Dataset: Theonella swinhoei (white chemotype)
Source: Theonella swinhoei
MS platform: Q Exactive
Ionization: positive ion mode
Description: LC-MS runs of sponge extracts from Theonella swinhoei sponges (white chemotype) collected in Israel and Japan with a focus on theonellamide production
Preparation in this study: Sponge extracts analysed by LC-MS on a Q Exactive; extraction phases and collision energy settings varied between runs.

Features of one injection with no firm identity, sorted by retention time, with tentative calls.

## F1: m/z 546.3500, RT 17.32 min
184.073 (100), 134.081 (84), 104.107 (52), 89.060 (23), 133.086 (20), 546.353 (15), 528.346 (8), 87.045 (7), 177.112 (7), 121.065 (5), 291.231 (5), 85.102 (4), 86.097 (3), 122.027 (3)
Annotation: Small ions: 134.081 C5H12NO3+, 133.086 C6H13O3+, 104.107 C5H14NO+, 89.060 C4H9O2+, 87.045 C4H7O2+. Commonly read as 133.086 (polyethylene glycol unit), 104.107 (choline), 89.060 (polyethylene glycol unit), though other structures fit.

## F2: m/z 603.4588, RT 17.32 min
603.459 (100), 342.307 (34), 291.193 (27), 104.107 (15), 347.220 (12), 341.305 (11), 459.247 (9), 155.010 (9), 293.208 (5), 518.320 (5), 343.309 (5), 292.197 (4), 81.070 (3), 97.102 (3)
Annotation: Small ions: 104.107 C5H14NO+, 97.102 C7H13+, 81.070 C6H9+. Commonly read as 104.107 (choline), though other structures fit.

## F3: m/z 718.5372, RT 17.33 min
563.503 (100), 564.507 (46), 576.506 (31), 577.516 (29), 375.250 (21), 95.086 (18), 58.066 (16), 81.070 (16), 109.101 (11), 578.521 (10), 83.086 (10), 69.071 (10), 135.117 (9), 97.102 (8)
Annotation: Small ions: 135.117 C10H15+, 109.101 C8H13+, 97.102 C7H13+, 95.086 C7H11+, 83.086 C6H11+, 81.070 C6H9+.

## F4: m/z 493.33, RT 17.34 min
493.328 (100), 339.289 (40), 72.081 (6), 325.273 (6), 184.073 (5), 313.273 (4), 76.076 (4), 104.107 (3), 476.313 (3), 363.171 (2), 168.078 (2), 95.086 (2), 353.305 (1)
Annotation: Small ions: 104.107 C5H14NO+, 76.076 C3H10NO+, 72.081 C4H10N+.

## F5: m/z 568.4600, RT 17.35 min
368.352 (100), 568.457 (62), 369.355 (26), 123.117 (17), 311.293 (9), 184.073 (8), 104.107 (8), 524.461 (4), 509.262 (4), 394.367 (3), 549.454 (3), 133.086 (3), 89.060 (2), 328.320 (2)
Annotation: Small ions: 123.117 C9H15+, 104.107 C5H14NO+.

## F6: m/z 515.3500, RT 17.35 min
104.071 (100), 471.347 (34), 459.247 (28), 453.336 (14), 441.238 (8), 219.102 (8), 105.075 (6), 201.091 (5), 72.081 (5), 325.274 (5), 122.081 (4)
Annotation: Small ions: 104.071 C4H10NO2+, 72.081 C4H10N+.

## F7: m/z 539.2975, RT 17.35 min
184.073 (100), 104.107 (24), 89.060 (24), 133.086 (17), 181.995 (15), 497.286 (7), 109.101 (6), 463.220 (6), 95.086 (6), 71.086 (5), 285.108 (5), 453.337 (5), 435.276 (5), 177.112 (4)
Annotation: Small ions: 133.086 C6H13O3+, 109.101 C8H13+, 104.107 C5H14NO+, 95.086 C7H11+, 89.060 C4H9O2+, 71.086 C5H11+. Commonly read as 133.086 (polyethylene glycol unit), 104.107 (choline), 89.060 (polyethylene glycol unit), though other structures fit.

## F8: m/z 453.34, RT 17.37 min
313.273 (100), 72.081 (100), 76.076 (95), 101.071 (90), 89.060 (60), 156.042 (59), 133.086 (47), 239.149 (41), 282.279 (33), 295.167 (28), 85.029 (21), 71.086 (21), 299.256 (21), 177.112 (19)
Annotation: Small ions: 101.071 C4H9N2O+, 89.060 C4H9O2+, 85.029 C4H5O2+, 76.076 C3H10NO+, 72.081 C4H10N+, 71.086 C5H11+. Commonly read as 89.060 (polyethylene glycol unit), though other structures fit.

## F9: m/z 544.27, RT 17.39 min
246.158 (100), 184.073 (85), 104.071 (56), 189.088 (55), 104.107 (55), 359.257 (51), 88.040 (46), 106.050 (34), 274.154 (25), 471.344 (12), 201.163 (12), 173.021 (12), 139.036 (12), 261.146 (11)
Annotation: Small ions: 106.050 C3H8NO3+, 104.107 C5H14NO+, 104.071 C4H10NO2+, 88.040 C3H6NO2+. Commonly read as 104.107 (choline), though other structures fit.

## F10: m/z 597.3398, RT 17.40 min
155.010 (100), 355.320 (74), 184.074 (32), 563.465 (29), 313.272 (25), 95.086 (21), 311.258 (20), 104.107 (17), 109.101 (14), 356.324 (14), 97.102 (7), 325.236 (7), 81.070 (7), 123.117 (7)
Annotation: Small ions: 123.117 C9H15+, 109.101 C8H13+, 104.107 C5H14NO+, 97.102 C7H13+, 95.086 C7H11+, 81.070 C6H9+. Commonly read as 104.107 (choline), though other structures fit.

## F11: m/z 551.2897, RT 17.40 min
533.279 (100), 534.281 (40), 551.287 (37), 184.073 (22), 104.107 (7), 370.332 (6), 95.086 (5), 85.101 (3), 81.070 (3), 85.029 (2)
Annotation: Small ions: 104.107 C5H14NO+, 95.086 C7H11+.

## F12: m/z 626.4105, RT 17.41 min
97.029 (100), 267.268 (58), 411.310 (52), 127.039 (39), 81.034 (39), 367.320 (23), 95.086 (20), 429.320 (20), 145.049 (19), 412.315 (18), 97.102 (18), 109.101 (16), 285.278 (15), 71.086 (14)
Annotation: Small ions: 109.101 C8H13+, 97.102 C7H13+, 97.029 C5H5O2+, 95.086 C7H11+, 81.034 C5H5O+, 71.086 C5H11+.

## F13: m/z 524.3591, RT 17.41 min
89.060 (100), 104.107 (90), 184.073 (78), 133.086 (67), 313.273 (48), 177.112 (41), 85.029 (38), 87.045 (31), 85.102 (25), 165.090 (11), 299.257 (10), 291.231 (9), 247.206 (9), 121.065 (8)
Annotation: Small ions: 121.065 C8H9O+, 104.107 C5H14NO+, 89.060 C4H9O2+, 87.045 C4H7O2+, 85.102 C6H13+, 85.029 C4H5O2+. Commonly read as 104.107 (choline), 89.060 (polyethylene glycol unit), though other structures fit.

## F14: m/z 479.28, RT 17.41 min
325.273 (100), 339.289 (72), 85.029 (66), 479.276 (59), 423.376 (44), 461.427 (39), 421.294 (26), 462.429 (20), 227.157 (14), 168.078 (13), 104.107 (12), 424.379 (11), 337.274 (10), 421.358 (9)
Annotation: Small ions: 104.107 C5H14NO+, 85.029 C4H5O2+.

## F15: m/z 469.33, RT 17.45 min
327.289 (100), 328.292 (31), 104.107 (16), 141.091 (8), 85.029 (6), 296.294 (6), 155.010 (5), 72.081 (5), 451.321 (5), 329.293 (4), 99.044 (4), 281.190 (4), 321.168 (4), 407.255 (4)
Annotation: Small ions: 104.107 C5H14NO+, 85.029 C4H5O2+. Commonly read as 104.107 (choline), though other structures fit.
